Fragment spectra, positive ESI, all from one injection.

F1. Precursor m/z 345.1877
160.0757 4 C10H10NO+
163.0727 52 C6H7N6+
165.0885 6 C6H9N6+
172.0757 8
177.0883 100 C7H9N6+
178.0925 4
207.0989 57
214.1227 5
239.1252 8 C9H15N6O2+
257.0927 5
269.1357 5 C10H17N6O3+
285.0871 4
291.1956 5
327.1339 5
Annotation: Ion formula probably C13H25N6O5+. Another ion of the same compound would help confirm this. Estimated probability 0.86. tR 4.0 min.

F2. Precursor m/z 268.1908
70.0652 100 C4H8N+
81.0699 15 C6H9+
95.0856 13 C7H11+
96.0444 55 C5H6NO+
107.0856 28 C8H11+
125.0961 15 C8H13O+
135.1169 15 C10H15+
163.0727 50
163.1116 13 C11H15O+
177.0884 51
207.0993 13
233.1173 26
250.1802 41 C15H24NO2+
268.1908 29 precursor
Annotation: C15H26NO3+; most likely C15H25NO3 as [M+H]+. No structure assigned. Estimated probability 0.89. tR 4.0 min.

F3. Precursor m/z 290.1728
69.0700 5 C5H9+
81.0700 11 C6H9+
95.0856 5 C7H11+
99.0805 12 C6H11O+
107.0492 4
165.0888 10 C8H14NaO2+
175.1118 100 C12H15O+
176.1152 43
177.1293 5
195.1380 5 C12H19O2+
219.1380 3
237.1472 4 C12H22NaO3+
273.1851 4
290.1733 80 precursor
Annotation: Ion formula probably C15H25NNaO3+. Another ion of the same compound would help confirm this. Estimated probability 0.86. tR 4.0 min.

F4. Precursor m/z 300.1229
81.0699 4 C6H9+
95.0856 5 C7H11+
105.0336 4
119.0493 5 C8H7O+
121.0284 33 C7H5O2+
134.0965 19 C9H12N+
147.0441 100 C9H7O2+
148.0476 6
150.0913 3
163.0727 30
177.0884 25
180.1020 30 C10H14NO2+
207.0990 14
239.1254 4
Annotation: C17H18NO4+; most likely C17H17NO4 as [M+H]+. No structure assigned. Estimated probability 0.80. tR 4.0 min.

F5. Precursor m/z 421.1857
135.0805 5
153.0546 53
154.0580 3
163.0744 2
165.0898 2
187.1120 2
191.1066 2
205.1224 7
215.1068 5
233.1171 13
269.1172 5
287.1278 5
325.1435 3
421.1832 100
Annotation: Small ions: 153.0546 C8H9O3+, 135.0805 C9H11O+. tR 4.0 min.

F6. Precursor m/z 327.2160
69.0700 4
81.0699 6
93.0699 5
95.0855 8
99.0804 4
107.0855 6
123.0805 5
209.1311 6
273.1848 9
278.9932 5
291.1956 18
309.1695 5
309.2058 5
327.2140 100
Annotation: Mass differences fit H2O to 309.2058, 2 H2O to 291.1956, 3 H2O to 273.1848. Small ions: 123.0805 C8H11O+, 107.0855 C8H11+, 99.0804 C6H11O+, 95.0855 C7H11+, 93.0699 C7H9+, 81.0699 C6H9+, 69.0700 C5H9+. tR 4.0 min.

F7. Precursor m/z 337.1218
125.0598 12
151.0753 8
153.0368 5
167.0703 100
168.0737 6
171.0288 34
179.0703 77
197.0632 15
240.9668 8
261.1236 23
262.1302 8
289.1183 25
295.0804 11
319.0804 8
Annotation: Mass differences fit CH4S to 289.1183. Small ions: 167.0703 C9H11O3+, 125.0598 C7H9O2+. tR 4.0 min.

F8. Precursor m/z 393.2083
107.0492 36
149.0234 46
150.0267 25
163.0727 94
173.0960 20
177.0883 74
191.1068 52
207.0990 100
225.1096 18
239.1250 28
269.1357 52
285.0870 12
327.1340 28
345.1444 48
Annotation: Small ions: 107.0492 C7H7O+. tR 4.0 min.

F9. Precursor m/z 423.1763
107.0856 4
119.0730 5
132.0571 10
141.0183 6 C6H5O4+
159.0288 29 C6H7O5+
165.0659 55 C8H9N2O2+
169.0496 4 C8H9O4+
177.0660 5 C9H9N2O2+
193.0862 11 C11H13O3+
195.0766 62 C9H11N2O3+
211.0965 100 C11H15O4+
212.0999 8
213.0870 70 C9H13N2O4+
214.0904 4
Annotation: C20H27N2O8+; most likely C20H26N2O8 as [M+H]+. No structure assigned. Estimated probability 0.76. tR 4.0 min.

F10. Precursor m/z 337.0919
120.0445 9
125.0598 12 C7H9O2+
146.0237 35
167.0704 100 C9H11O3+
171.0289 33 C7H7O5+
177.0661 27
179.0704 73 C10H11O3+
240.9670 6
261.1237 5
289.1185 6
295.0811 10 C14H15O7+
295.1095 7
319.0814 8 C16H15O7+
337.0923 24 precursor
Annotation: Tentatively peniphenone E, CC(=O)c1cc(C)c(O)c(CC2=C(O)C(CC(=O)O)OC2=O)c1O (C16H16O8, [M+H]+). Estimated probability 0.60. tR 4.1 min.
Structure candidates for C16H16O8 [M+H]+, most likely first: peniphenone E, CC(=O)c1cc(C)c(O)c(CC2=C(O)C(CC(=O)O)OC2=O)c1O 0.60; other 0.40

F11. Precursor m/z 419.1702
107.0492 23 C7H7O+
167.0704 43 C9H11O3+
205.0861 10 C12H13O3+
217.0857 11 C13H13O3+
247.0967 10 C14H15O4+
314.1136 6
315.0863 48 C17H15O6+
316.0900 7
330.1097 100 C18H18O6+•
331.1139 15
332.1240 8
343.1176 8 C19H19O6+
351.1226 9 C21H19O5+
383.1490 12 C22H23O6+
Annotation: Tentatively syringaresinol, COc1cc(C2OCC3C(c4cc(OC)c(O)c(OC)c4)OCC23)cc(OC)c1O (C22H26O8, [M+H]+). Estimated probability 0.66. tR 4.1 min.
Structure candidates for C22H26O8 [M+H]+, most likely first: syringaresinol, COc1cc(C2OCC3C(c4cc(OC)c(O)c(OC)c4)OCC23)cc(OC)c1O 0.66; other 0.34

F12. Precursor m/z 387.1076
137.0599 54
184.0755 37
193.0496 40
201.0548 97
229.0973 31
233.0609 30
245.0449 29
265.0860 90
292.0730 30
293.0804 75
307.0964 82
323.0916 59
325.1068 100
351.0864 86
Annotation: Mass differences fit 2 H2O to 351.0864, CH2O2 + H2O to 323.0916. Small ions: 137.0599 C8H9O2+. tR 4.1 min.

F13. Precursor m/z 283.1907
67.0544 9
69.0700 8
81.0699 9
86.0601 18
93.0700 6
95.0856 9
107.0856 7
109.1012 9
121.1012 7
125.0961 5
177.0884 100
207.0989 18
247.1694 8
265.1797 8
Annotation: C16H27O4+; most likely C16H26O4 as [M+H]+. No structure assigned. Much of the strong signal is not assigned to this ion. tR 4.1 min.

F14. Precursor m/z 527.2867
72.0808 95 C4H10N+
120.0808 100 C8H10N+
136.0758 32 C8H10NO+
171.1492 7 C9H19N2O+
182.0813 17 C9H12NO3+
199.1442 5 C10H19N2O2+
219.1492 73 C13H19N2O+
220.1526 5
235.1441 16 C13H19N2O2+
247.1441 53 C14H19N2O2+
263.1391 9 C14H19N2O3+
265.1547 19 C14H21N2O3+
281.1496 30 C14H21N2O4+
346.2123 8 C19H28N3O3+
Annotation: [M+H]+ of C28H38N4O6; a weak lead is Val-Phe-Val-Tyr, CC(C)C(N)C(=O)NC(Cc1ccccc1)C(=O)NC(C(=O)NC(Cc1ccc(O)cc1)C(=O)O)C(C)C or something close to it. Estimated probability 0.53. tR 4.1 min.
Structure candidates for C28H38N4O6 [M+H]+, most likely first: Bilaid B, CC(C)C(NC(=O)C(N)Cc1ccccc1)C(=O)NC(C(=O)NC(Cc1ccc(O)cc1)C(=O)O)C(C)C 0.30; Val-Phe-Val-Tyr, CC(C)C(N)C(=O)NC(Cc1ccccc1)C(=O)NC(C(=O)NC(Cc1ccc(O)cc1)C(=O)O)C(C)C 0.10; other 0.60

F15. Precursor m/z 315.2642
86.0601 63 C4H8NO+
100.0757 26 C5H10NO+
135.1169 28 C10H15+
149.1326 11 C11H17+
163.0727 11
167.1431 16 C11H19O+
168.1020 7 C9H14NO2+
177.0884 53
178.1227 14
185.1536 10 C11H21O2+
207.0990 24
234.1853 100 C15H24NO+
235.1887 8
252.1960 40 C15H26NO2+
Annotation: Ion formula probably C17H35N2O3+. The call may need more than this one scan. Estimated probability 0.61. tR 4.1 min.
Structure candidates for C17H34N2O3 [M+H]+, most likely first: 2-[3-(decanoylamino)propyl-dimethylazaniumyl]acetate, CCCCCCCCCC(=O)NCCC[N+](C)(C)CC(=O)[O-] 0.30; other 0.70

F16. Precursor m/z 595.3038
151.0728 12 C7H12NaO2+
177.0884 8 C9H14NaO2+
205.0811 4
207.0991 7 C10H16NaO3+
217.0810 4
249.1072 15
310.1488 3
337.1595 28 C25H21O+
369.1858 15 C26H25O2+
381.1862 4 C27H25O2+
413.2118 9 C28H29O3+
490.2249 6
563.2771 13 C35H40NaO5+
595.3035 100 precursor
Annotation: Ion formula probably C36H44NaO6+. Another ion of the same compound would help confirm this. Estimated probability 0.81. tR 4.1 min.

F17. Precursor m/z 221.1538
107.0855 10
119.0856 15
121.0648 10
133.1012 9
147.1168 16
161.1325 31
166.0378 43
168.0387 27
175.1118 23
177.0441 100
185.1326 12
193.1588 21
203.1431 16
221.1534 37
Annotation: Composition C14H21O2+; not identified further. tR 4.1 min.

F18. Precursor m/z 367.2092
59.0494 2 C3H7O+
93.0698 1
95.0856 1
107.0493 1 C7H7O+
145.1015 1
182.0789 20
209.1151 1 C10H18NaO3+
239.1799 1
257.1898 1
261.1307 1 C10H22NaO6+
275.2005 1 C18H27O2+
349.1988 2 C18H30NaO5+
349.2387 1
367.2089 100 precursor
Annotation: Ion formula probably C18H32NaO6+. Estimated probability 0.51. tR 4.1 min.

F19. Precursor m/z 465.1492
126.0652 1
129.0311 2
209.0356 2
232.1067 1
241.0076 11
353.1472 4
354.1507 3 C19H25NNaO2S+
355.1621 5 C18H24N2NaO4+
371.1574 74 C18H24N2NaO5+
372.1608 10
417.1451 3
418.1523 2
465.1487 100 precursor
Annotation: [M+Na]+ of C20H30N2O5S2; a weak lead is Bilain B, CSC1C(=O)N(C)C(Cc2ccc(OCC(O)C(C)(C)O)cc2)(SC)C(=O)N1C or something close to it. Likely class: Carboxylic acids and derivatives. Estimated probability 0.51. tR 4.1 min.
Structure candidates for C20H30N2O5S2 [M+Na]+, most likely first: Bilain B, CSC1C(=O)N(C)C(Cc2ccc(OCC(O)C(C)(C)O)cc2)(SC)C(=O)N1C 0.24; other 0.76

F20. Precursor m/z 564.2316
134.0966 3 C9H12N+
138.0527 2 C5H9NNaO2+
184.0372 1 C9H7NNaO2+
202.0476 14 C9H9NNaO3+
202.0831 1
301.1311 1 C18H18N2NaO+
311.1217 2 C12H20N2NaO6+
345.1209 11 C19H18N2NaO3+
346.1248 1
363.1316 6 C19H20N2NaO4+
403.1839 3 C19H28N2NaO6+
460.1844 11 C24H27N3NaO5+
461.1884 2
564.2314 100 precursor
Annotation: C28H35N3NaO8+; most likely C28H35N3O8 as [M+Na]+. No structure assigned. Estimated probability 0.74. tR 4.1 min.

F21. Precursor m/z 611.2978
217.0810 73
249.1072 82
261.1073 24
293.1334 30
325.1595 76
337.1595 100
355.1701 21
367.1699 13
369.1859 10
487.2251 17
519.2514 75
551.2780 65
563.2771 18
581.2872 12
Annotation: Mass differences fit CH2O to 581.2872, C2H4O2 to 551.2780. tR 4.1 min.

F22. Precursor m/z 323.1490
71.0493 20 C4H7O+
81.0700 100 C6H9+
95.0856 89 C7H11+
97.1013 12 C7H13+
99.0805 28 C6H11O+
113.0962 22 C7H13O+
123.0442 45 C7H7O2+
123.0805 80 C8H11O+
155.1068 40 C9H15O2+
167.0340 75 C8H7O4+
169.0497 34 C8H9O4+
182.0790 21
193.0498 17 C10H9O4+
195.0290 68 C9H7O5+
Annotation: Tentatively COC1CCCC(C)OC(=O)Cc2cc(O)cc(O)c2C(=O)C1 (C17H22O6, [M+H]+). Estimated probability 0.58. tR 4.1 min.
Structure candidates for C17H22O6 [M+H]+, most likely first: COC1CCCC(C)OC(=O)Cc2cc(O)cc(O)c2C(=O)C1 0.58; COC1CCC(=O)c2c(O)cc(O)cc2CC(=O)OC(C)CC1 0.05; other 0.37

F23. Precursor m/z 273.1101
69.0701 2 C5H9+
81.0700 2 C6H9+
93.0700 1 C7H9+
95.0856 2 C7H11+
97.0649 1 C6H9O+
135.1170 2 C10H15+
153.1276 1 C10H17O+
177.1277 1 C12H17O+
195.1382 4
227.0706 2
245.0811 1
245.1167 2
255.0656 4
273.1100 100 precursor
Annotation: Ion formula probably C14H18NaO4+. This scan alone may not settle the call. Estimated probability 0.80. tR 4.2 min.

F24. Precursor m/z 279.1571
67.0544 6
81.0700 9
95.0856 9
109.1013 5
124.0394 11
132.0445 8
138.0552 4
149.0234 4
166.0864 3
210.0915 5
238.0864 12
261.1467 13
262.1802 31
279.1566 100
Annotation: Composition C14H24NaO4+; not identified further. Another ion of the same compound would help confirm this. tR 4.2 min.

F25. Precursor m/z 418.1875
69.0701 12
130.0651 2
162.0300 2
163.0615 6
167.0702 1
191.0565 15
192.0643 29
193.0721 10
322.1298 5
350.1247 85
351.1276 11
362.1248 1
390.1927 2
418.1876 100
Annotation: Mass differences fit C5H8 to 350.1247. Small ions: 69.0701 C5H9+. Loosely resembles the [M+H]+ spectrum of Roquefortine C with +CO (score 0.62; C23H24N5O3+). tR 4.2 min.

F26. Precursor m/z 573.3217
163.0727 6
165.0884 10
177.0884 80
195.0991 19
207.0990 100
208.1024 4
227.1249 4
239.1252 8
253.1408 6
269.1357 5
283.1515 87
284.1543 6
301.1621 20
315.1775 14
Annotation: Ion formula probably C36H45O6+. Another ion of the same compound would help confirm this. Much of the strong signal is not assigned to this ion. tR 4.2 min.

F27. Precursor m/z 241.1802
81.0700 23 C6H9+
93.0700 18 C7H9+
95.0856 31 C7H11+
107.0855 17 C8H11+
109.1012 21 C8H13+
121.1012 27 C9H13+
135.0806 17
177.1640 27 C13H21+
187.1484 27 C14H19+
198.1126 24
199.1160 100
200.1180 20
205.1590 27 C14H21O+
223.1697 29 C14H23O2+
Annotation: Composition C14H25O3+; not identified further. Estimated probability 0.96. tR 4.2 min.

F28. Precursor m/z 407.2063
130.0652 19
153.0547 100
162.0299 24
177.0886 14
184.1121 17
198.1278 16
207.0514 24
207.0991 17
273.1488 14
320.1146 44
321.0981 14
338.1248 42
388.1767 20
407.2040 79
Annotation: Small ions: 153.0547 C8H9O3+, 130.0652 C9H8N+. Commonly read as 130.0652 (indole methylene), though other structures fit. tR 4.2 min.

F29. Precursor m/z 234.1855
81.0700 7 C6H9+
93.0699 8 C7H9+
95.0856 11 C7H11+
100.0757 50 C5H10NO+
107.0855 17 C8H11+
135.1169 92 C10H15+
137.1326 9 C10H17+
175.0753 6
175.1119 5 C12H15O+
178.1227 29 C11H16NO+
189.0912 7
217.0860 19
217.1586 9 C15H21O+
234.1853 100 precursor
Annotation: C15H24NO+; most likely C15H23NO as [M+H]+. No structure assigned. Estimated probability 0.82. tR 4.3 min.

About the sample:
Source given for the study: Alternaria
Acquired on: Q Exactive
Method: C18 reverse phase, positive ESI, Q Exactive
Material: fungal culture extract
Time: 3 weeks
Extract: ethyl acetate
Dataset: Chemical and Genetic Fungal Diversity
Tags: LCMS, ALTERNARIA
